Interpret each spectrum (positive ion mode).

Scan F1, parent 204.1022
204.1022 100.0 precursor
138.0553 14.6 C7H8NO2+ (C5H6 lost)
86.0965 11.1
111.0442 8.4 C6H7O2+ (C6H7N lost)
126.0552 4.2 C6H8NO2+ (C6H6 lost)
158.1175 4.0
144.0658 3.9
96.0444 2.7 C5H6NO+
70.0654 2.1 C4H8N+
83.0492 1.8 C5H7O+
168.0656 1.8
186.0764 1.7
158.0812 1.7
87.0998 1.4
Ion formula probably C12H14NO2+. Observed at 0.4 min.

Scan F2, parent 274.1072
274.1072 100.0 precursor
215.0941 39.5 C13H13NO2+•
156.0768 8.4
216.0975 5.7
121.0650 4.2 C8H9O+
110.0714 3.5
84.0809 3.3 C5H10N+
130.0502 2.5 C5H8NO3+
70.0654 2.4 C4H8N+
81.0336 2.2 C5H5O+
86.0965 2.1
99.0441 1.6 C5H7O2+
145.1337 1.6
80.0497 1.5
Ion formula probably C15H16NO4+. A better scan would help confirm this. Observed at 0.4 min.
Candidates for C15H15NO4 [M+H]+, with the chance of each: Zelandopam, Oc1ccc(C2CNCc3c2ccc(O)c3O)cc1O, p=0.18 | none of these, p=0.82

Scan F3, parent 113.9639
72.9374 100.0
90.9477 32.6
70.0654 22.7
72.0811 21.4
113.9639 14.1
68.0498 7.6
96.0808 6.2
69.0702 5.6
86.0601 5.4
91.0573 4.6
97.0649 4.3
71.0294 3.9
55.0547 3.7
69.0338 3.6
Reads as iron adduct ion (FeC2H4NO+). Observed at 0.4 min.

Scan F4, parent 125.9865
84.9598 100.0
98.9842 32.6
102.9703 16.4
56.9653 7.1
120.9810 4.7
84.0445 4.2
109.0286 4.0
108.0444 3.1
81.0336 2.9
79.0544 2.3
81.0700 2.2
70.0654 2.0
Reads as calcium adduct ion (CaC3H4NO2+). Observed at 0.4 min.

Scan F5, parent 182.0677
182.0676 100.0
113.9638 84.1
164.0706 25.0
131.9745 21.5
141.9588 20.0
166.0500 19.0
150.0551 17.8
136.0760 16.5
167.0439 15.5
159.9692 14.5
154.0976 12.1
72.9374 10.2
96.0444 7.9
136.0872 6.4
Ion formula probably C6H8N5O2+. A better scan would help confirm this. Observed at 0.4 min.

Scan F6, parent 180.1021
180.1021 100.0 precursor
121.0649 11.1 C8H9O+ (C2H5NO lost)
164.0706 9.3 C9H10NO2+ (CH4 lost)
167.0437 5.9
96.0444 5.9 C5H6NO+ (C5H8O lost)
150.0550 5.8 C8H8NO2+ (C2H6 lost)
136.0760 5.6 C8H10NO+ (C2H4O lost)
154.0975 5.3
85.0648 4.7 C5H9O+ (C5H5NO lost)
111.9684 4.6
135.0919 2.9
136.0872 2.8
60.0812 2.4 C3H10N+
123.0680 1.9 C7H9NO+•
Ion C10H14NO2+, likely [M+H]+ of C10H13NO2; structure open. Observed at 0.4 min.

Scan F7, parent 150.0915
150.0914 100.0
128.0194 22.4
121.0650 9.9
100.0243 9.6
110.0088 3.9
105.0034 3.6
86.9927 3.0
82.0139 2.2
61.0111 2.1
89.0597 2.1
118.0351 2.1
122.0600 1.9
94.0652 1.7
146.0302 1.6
Ion formula probably C9H12NO+. Another ion of the same compound would help confirm this. Observed at 0.4 min.

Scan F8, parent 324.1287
145.0498 100.0 C6H9O4+
99.0441 88.9 C5H7O2+
69.0338 35.6 C4H5O+
83.0492 20.4 C5H7O+
127.0392 20.0 C6H7O3+
117.0547 15.6 C5H9O3+
146.0530 8.0
81.0336 6.9 C5H5O+
85.0285 6.4 C4H5O2+
91.0389 5.5 C3H7O3+
84.0809 5.5
291.0863 5.2
100.0473 4.6
111.0442 4.5 C6H7O2+
Ion C12H22NO9+, likely [M+NH4]+ of C12H18O9; structure open. Observed at 0.4 min.

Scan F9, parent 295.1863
204.0869 100.0
126.0552 97.1 C6H8NO2+
186.0764 52.8
144.0658 36.4 C6H10NO3+
138.0553 30.0 C7H8NO2+
250.1286 20.4 C10H20NO6+ (C2H7N lost)
84.0809 17.4 C5H10N+
84.0445 14.6 C4H6NO+
99.0441 14.2 C5H7O2+
168.0656 12.0
60.0448 10.1 C2H6NO+
130.0866 9.8 C6H12NO2+
121.0286 9.7 C7H5O2+
97.0285 9.0 C5H5O2+
Ion C12H27N2O6+, likely [M+NH4]+ of C12H23NO6; structure open. Observed at 0.5 min.
Candidates for C12H23NO6 [M+NH4]+, with the chance of each: CCC(C)OC1OC(CO)C(O)C(O)C1NC(C)=O, p=0.09 | CCCCOC1OC(CO)C(O)C(O)C1NC(C)=O, p=0.09 | tert-Butyl 2-acetamido-2-deoxy-b-glucopyranoside, CC(=O)NC1C(OC(C)(C)C)OC(CO)C(O)C1O, p=0.09 | none of these, p=0.73

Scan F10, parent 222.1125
222.1125 100.0 precursor
206.0814 17.4 C11H12NO3+ (CH4 lost)
178.0864 14.4 C10H12NO2+ (C2H4O lost)
205.0974 14.4
206.0926 10.9
120.0809 10.1 C8H10N+
108.0445 8.7 C6H6NO+
146.0603 7.9 C9H8NO+ (C3H8O2 lost)
107.0492 5.4 C7H7O+
116.0707 5.0 C5H10NO2+
164.0707 4.8 C9H10NO2+ (C3H6O lost)
112.0507 4.6
206.0451 4.3
178.0502 3.8 C9H8NO3+ (C3H8 lost)
Ion C12H16NO3+, likely [M+H]+ of C12H15NO3; structure open. Observed at 0.5 min.

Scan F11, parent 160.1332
160.1332 100.0 precursor
113.9638 45.1
101.0598 38.1 C5H9O2+ (C3H9N lost)
60.0812 25.9 C3H10N+
131.9745 14.2
86.0965 13.9 C5H12N+ (C3H6O2 lost)
142.1229 12.8 C8H16NO+ (H2O lost)
55.0547 9.1 C4H7+
114.1279 6.5 C7H16N+ (CH2O2 lost)
72.9374 6.1
100.0757 4.8 C5H10NO+ (C3H8O lost)
128.0708 4.7
83.0493 4.4 C5H7O+ (C3H11NO lost)
90.9477 4.2
Ion formula C8H18NO2+; adduct and structure open. Observed at 0.5 min.

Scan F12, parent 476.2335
143.0705 100.0 C7H11O3+
113.0598 52.1 C6H9O2+
97.0285 39.3 C5H5O2+
185.0811 35.8 C9H13O4+
85.0285 31.5 C4H5O2+
101.0598 15.6 C5H9O2+
87.0442 12.1 C4H7O2+
155.0705 11.5 C8H11O3+
203.0916 10.9 C9H15O5+
144.0739 9.4
161.0808 8.5 C7H13O4+
127.0392 7.4 C6H7O3+
59.0496 6.5 C3H7O+
139.0756 6.2 C8H11O2+
Ion C18H38NO13+, likely [M+NH4]+ of C18H34O13; structure open. Observed at 0.5 min.

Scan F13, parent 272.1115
272.1118 100.0 precursor
127.0392 48.7 C6H7O3+
70.0654 41.8 C4H8N+
84.0809 39.0 C5H10N+
130.0866 38.2 C6H12NO2+
158.0924 26.3
116.0707 21.1 C5H10NO2+
142.0500 19.3 C6H8NO3+
98.0602 18.0 C5H8NO+
99.0441 15.5 C5H7O2+
86.0964 14.3 C5H12N+
255.1337 13.6
84.0445 13.4 C4H6NO+
126.0554 12.2 C6H8NO2+
Ion formula probably C10H19NNaO6+. Another ion of the same compound would help confirm this. Observed at 0.5 min.

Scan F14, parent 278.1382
278.1386 100.0 precursor
260.0779 21.8
232.0831 16.7
81.0337 12.7 C5H5O+
70.0655 11.0 C4H8N+
84.0809 7.4 C5H10N+
130.0866 5.7 C6H12NO2+
260.1281 4.5 C15H18NO3+ (H2O lost)
85.0285 4.2 C4H5O2+
201.0916 4.0 C13H13O2+ (C2H7NO2 lost)
214.0727 3.4
158.0602 3.3 C10H8NO+
113.0598 3.2 C6H9O2+
111.0443 3.2 C6H7O2+
Ion formula C15H20NO4+; adduct and structure open. A better scan would help confirm this. Observed at 0.5 min.

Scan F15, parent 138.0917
138.0917 100.0 precursor
79.0214 13.5
79.0544 11.2 C6H7+ (C2H5NO lost)
93.0700 10.5 C7H9+ (CH3NO lost)
121.0650 7.0 C8H9O+ (NH3 lost)
111.9685 6.2
97.0648 4.3 C6H9O+ (C2H3N lost)
121.0399 2.6
70.9421 2.2
113.9638 2.1
128.9511 2.0
91.0542 1.9 C7H7+ (CH5NO lost)
95.0492 1.8 C6H7O+ (C2H5N lost)
61.0289 1.7
Ion formula probably C8H12NO+. A better scan would help confirm this. Observed at 0.5 min.

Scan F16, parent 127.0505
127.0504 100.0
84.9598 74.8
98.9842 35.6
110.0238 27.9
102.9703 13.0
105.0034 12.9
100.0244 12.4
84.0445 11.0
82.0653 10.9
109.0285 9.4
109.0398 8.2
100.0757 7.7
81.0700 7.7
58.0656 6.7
Likely Thymine, Cc1cnc(O)nc1O (C5H6N2O2, [M+H]+). Observed at 0.5 min.

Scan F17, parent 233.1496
74.0603 100.0 C3H8NO+
132.1022 30.4 C6H14NO2+
187.1445 27.2 C9H19N2O2+ (CH2O2 lost)
86.0965 21.4 C5H12N+
233.1496 16.7 precursor
56.0500 8.6 C3H6N+
101.0711 5.4 C4H9N2O+
215.1391 5.4 C10H19N2O3+ (H2O lost)
193.9307 5.3
58.0656 4.5 C3H8N+
70.0654 3.6
75.0636 3.3
169.1339 3.0
188.1477 2.8
Ion C10H21N2O4+, likely [M+H]+ of C10H20N2O4; structure open. Observed at 0.5 min.
Candidates for C10H20N2O4 [M+H]+, with the chance of each: Threonylleucine, CC(C)CC(NC(=O)C(N)C(C)O)C(=O)O, p=0.30 | Thr-Ile, CCC(C)C(NC(=O)C(N)C(C)O)C(=O)O, p=0.10 | none of these, p=0.60

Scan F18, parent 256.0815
195.1133 100.0
192.0658 87.5 C10H10NO3+ (CH2O2 + H2O lost)
238.1185 72.8
238.0711 51.3 C11H12NO5+ (H2O lost)
164.0706 38.5 C9H10NO2+ (C2H4O4 lost)
182.0816 35.2 C9H12NO3+ (C2H2O3 lost)
100.0757 30.5 C5H10NO+
70.0654 29.2 C4H8N+
196.1167 25.0
126.0552 20.4 C6H8NO2+
256.0816 20.3 precursor
136.0761 17.7 C8H10NO+
239.1221 17.4
140.0709 16.0 C7H10NO2+
Ion C11H14NO6+, likely [M+H]+ of C11H13NO6; structure open. Observed at 0.5 min.
Candidates for C11H13NO6 [M+H]+, with the chance of each: 2-(3,4-dimethyl-2,5-dioxopyrrol-1-yl)pentanedioic acid, CC1=C(C)C(=O)N(C(CCC(=O)O)C(=O)O)C1=O, p=0.18 | none of these, p=0.82

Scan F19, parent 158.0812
100.0757 100.0 C5H10NO+ (C2H2O2 lost)
158.0812 91.9 precursor
112.0758 71.2 C6H10NO+ (CH2O2 lost)
79.0214 37.3
113.9639 24.7
125.0028 19.3
84.0445 18.1 C4H6NO+ (C3H6O2 lost)
106.9920 17.9
128.9510 17.0
98.0601 14.3 C5H8NO+ (C2H4O2 lost)
86.0965 11.5 C5H12N+ (C2O3 lost)
55.9349 11.3
140.0709 10.9 C7H10NO2+ (H2O lost)
97.0077 9.6
Ion C7H12NO3+, likely [M+H]+ of C7H11NO3; structure open. Observed at 0.6 min.
Candidates for C7H11NO3 [M+H]+, with the chance of each: 1-ethyl-5-oxopyrrolidine-2-carboxylic acid, CCN1C(=O)CCC1C(=O)O, p=0.16 | N-acetylproline, CC(=O)N1CCCC1C(=O)O, p=0.03 | none of these, p=0.81

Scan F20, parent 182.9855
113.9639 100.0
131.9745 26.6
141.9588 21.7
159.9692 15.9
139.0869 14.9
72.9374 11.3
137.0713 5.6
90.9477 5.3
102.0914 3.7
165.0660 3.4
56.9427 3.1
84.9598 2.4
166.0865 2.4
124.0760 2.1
Reads as inorganic or metal-containing ion. Observed at 0.6 min.

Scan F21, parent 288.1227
288.1228 100.0 precursor
229.1097 25.5 C14H15NO2+•
270.0760 16.7
108.0445 11.8 C6H6NO+
214.0864 10.6 C13H12NO2+ (C3H6O2 lost)
244.0968 9.5 C14H14NO3+ (C2H4O lost)
163.0389 7.7 C9H7O3+
272.0923 7.4 C15H14NO4+ (CH4 lost)
86.0966 6.6 C5H12N+
126.0552 6.5 C6H8NO2+
84.0809 6.5 C5H10N+
70.0655 5.9 C4H8N+
273.0999 5.4 C15H15NO4+•
173.1286 5.4
Ion formula probably C16H18NO4+. A better scan would help confirm this. Observed at 0.6 min.

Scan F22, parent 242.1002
242.1001 100.0 precursor
100.1121 52.8 C6H14N+
224.0906 17.1 C9H15NNaO4+ (H2O lost)
86.0965 13.9 C5H12N+
121.0650 13.5 C8H9O+
84.0809 13.0 C5H10N+
197.1289 10.8
153.0523 9.8 C6H10NaO3+ (C3H7NO2 lost)
112.0368 8.1 C3H7NNaO2+
84.0445 8.1 C4H6NO+
70.0655 6.0 C4H8N+
111.0442 6.0 C6H7O2+
86.0601 5.5 C4H8NO+
126.0551 5.5 C6H8NO2+
Tentatively pantothenic acid, CC(C)(CO)C(O)C(=O)NCCC(=O)O (C9H17NO5, [M+Na]+). Observed at 0.6 min.
Candidates for C9H17NO5 [M+Na]+, with the chance of each: pantothenic acid, CC(C)(CO)C(O)C(=O)NCCC(=O)O, p=0.63 | none of these, p=0.37

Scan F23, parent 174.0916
174.0916 100.0 precursor
81.0337 10.7 C5H5O+ (C6H7N lost)
86.0965 1.3
144.0811 1.0 C10H10N+ (CH2O lost)
114.0915 0.8
131.1183 0.7
156.1383 0.6
87.0441 0.6
Ion formula probably C11H12NO+. Observed at 0.6 min.

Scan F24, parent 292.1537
292.1533 100.0 precursor
81.0336 75.5 C5H5O+
84.0809 54.6 C5H10N+
70.0654 34.5 C4H8N+
247.1077 25.1
58.0656 21.4 C3H8N+
72.0810 20.2 C4H10N+
222.1131 20.0 C12H16NO3+ (C4H6O lost)
229.1187 16.7
111.0443 16.3 C6H7O2+
274.1435 16.2 C16H20NO3+ (H2O lost)
123.0443 14.6 C7H7O2+
275.1384 11.2
159.0918 10.1
Ion formula probably C16H22NO4+. A better scan would help confirm this. Observed at 0.6 min.

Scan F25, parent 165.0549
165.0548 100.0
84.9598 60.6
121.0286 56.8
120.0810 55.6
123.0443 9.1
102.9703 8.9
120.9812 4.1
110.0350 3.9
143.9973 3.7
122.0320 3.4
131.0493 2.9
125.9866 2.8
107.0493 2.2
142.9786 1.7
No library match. No formula scored well. Mass differences fit C2H2O to 123.0443. Small ions: 123.0443 C7H7O2+, 110.0350 C4H4N3O+. Observed at 0.6 min.

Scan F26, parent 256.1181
127.0393 100.0 C6H7O3+
256.1178 93.4 precursor
185.1038 50.6
130.0504 39.3 C5H8NO3+
70.0655 35.9 C4H8N+
237.1232 35.4
84.0809 33.6 C5H10N+
219.1128 27.9
238.0705 25.9
239.1392 24.9
192.0658 22.6 C10H10NO3+ (C2H8O2 lost)
194.0816 19.9 C10H12NO3+ (C2H6O2 lost)
126.0553 19.2 C6H8NO2+
213.0985 19.0
Ion formula probably C12H18NO5+. Observed at 0.6 min.
Candidates for C12H17NO5 [M+H]+, with the chance of each: CCOC(=O)C=CC(=O)NC1CC(C)(C)OC1=O, p=0.10 | none of these, p=0.90

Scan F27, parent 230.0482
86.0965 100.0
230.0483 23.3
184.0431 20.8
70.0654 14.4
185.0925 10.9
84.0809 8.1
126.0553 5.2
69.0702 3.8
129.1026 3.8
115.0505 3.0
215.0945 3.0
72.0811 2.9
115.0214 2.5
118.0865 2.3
Ion formula C9H12NO4S+; adduct and structure open. A better scan would help confirm this. Observed at 0.6 min.

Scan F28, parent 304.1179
304.1178 100.0 precursor
209.1288 15.7
84.0809 12.3 C5H10N+
86.0965 10.7 C5H12N+
288.0863 8.1 C15H14NO5+ (CH4 lost)
246.0766 8.0 C13H12NO4+ (C3H6O lost)
130.0866 8.0 C6H12NO2+
125.0713 7.4
72.0810 7.2 C4H10N+
176.0920 6.8
84.0445 6.7 C4H6NO+
286.1071 5.8 C16H16NO4+ (H2O lost)
125.0235 5.8 C6H5O3+
116.0708 5.8 C5H10NO2+
Ion formula probably C16H18NO5+. Observed at 0.6 min.
Candidates for C16H17NO5 [M+H]+, with the chance of each: 2-morpholin-4-ylethyl 2-oxochromene-3-carboxylate, O=C(OCCN1CCOCC1)c1cc2ccccc2oc1=O, p=0.14 | none of these, p=0.86

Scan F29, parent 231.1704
86.0965 100.0 C5H12N+
74.0603 9.6 C3H8NO+
87.0999 5.4
231.1704 4.9 precursor
69.0702 4.6 C5H9+
215.0943 3.0
185.0925 2.9
132.1023 2.9
72.0811 2.5
Tentatively H-Ile-Val-OH, CCC(C)C(N)C(=O)NC(C(=O)O)C(C)C or a related isomer (C11H22N2O3, [M+H]+). Class: Carboxylic acids and derivatives. Observed at 0.6 min.
Candidates for C11H22N2O3 [M+H]+, with the chance of each: H-Ile-Val-OH, CCC(C)C(N)C(=O)NC(C(=O)O)C(C)C, p=0.51 | Leucylvaline, CC(C)CC(N)C(=O)NC(C(=O)O)C(C)C, p=0.06 | none of these, p=0.43

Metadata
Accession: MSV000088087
